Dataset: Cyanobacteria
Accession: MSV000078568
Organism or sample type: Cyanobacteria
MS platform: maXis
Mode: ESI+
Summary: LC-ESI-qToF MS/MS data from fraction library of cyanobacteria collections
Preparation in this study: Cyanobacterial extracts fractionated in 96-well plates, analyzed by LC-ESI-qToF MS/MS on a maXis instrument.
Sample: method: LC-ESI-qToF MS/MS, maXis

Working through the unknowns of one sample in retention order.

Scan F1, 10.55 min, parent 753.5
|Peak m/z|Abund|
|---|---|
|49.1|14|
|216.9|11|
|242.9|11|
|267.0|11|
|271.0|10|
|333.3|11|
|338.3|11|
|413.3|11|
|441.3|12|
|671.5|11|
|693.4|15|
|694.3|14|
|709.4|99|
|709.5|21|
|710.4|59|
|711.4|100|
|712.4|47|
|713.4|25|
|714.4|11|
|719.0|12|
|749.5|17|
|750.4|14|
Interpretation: Tentative composition C40H74KO10+. This ion alone may not settle the call.

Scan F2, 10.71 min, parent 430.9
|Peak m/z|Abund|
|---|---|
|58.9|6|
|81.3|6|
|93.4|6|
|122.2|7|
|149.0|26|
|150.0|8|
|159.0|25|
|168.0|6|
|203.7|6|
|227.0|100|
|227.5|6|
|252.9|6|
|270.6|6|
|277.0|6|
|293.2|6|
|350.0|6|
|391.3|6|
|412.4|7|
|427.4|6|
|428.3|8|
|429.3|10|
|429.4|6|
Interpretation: Reads as inorganic or metal-containing ion. This scan alone may not settle the call.

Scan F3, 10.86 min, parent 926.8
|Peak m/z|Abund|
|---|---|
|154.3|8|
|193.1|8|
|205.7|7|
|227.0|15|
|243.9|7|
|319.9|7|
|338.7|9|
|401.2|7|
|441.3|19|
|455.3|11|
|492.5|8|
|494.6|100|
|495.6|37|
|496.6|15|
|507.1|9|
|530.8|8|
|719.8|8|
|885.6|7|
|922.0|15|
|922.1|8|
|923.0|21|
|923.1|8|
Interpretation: Tentative composition C59H108NO6+. This scan alone may not settle the call.

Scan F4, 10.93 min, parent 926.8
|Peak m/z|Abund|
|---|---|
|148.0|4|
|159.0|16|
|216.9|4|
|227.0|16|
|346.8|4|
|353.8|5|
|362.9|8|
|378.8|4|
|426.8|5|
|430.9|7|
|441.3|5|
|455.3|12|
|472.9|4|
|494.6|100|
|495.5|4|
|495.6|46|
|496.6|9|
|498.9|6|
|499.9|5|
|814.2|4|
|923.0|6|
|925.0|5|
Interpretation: Tentative composition C59H108NO6+. This scan alone may not settle the call.

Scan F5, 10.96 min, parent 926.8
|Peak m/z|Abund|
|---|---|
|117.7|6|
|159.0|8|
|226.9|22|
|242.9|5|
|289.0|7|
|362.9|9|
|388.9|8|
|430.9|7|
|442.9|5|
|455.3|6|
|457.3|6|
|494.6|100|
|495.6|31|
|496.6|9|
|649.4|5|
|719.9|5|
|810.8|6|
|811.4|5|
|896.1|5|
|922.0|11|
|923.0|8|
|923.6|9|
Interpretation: Tentative composition C59H108NO6+. This scan alone may not settle the call.

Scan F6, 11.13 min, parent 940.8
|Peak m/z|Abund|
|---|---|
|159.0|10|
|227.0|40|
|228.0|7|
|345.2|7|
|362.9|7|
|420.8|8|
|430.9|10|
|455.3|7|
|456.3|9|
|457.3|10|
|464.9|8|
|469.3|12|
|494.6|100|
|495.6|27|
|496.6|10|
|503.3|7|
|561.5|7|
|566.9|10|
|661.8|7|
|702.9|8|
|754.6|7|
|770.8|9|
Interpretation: Tentative composition C60H110NO6+. This scan alone may not settle the call.

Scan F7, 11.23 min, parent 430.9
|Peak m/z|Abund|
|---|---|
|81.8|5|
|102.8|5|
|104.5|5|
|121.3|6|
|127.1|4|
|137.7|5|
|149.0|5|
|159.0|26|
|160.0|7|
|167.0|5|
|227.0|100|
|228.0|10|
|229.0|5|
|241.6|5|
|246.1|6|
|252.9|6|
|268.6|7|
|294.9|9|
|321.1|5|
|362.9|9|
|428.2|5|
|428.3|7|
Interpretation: Reads as inorganic or metal-containing ion. This scan alone may not settle the call.

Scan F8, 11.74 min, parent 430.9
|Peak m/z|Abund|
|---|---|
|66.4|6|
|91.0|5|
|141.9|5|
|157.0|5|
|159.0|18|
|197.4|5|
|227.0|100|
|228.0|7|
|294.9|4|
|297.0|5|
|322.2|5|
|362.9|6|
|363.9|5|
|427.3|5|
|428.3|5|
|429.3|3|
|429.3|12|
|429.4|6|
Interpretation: Reads as inorganic or metal-containing ion. This scan alone may not settle the call.

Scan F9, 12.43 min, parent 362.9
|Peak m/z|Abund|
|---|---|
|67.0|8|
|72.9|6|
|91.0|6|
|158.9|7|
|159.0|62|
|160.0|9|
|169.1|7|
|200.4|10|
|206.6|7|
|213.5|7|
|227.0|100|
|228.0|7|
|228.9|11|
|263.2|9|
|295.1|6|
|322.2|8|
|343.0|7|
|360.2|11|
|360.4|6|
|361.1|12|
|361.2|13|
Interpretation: Reads as inorganic or metal-containing ion. This scan alone may not settle the call.
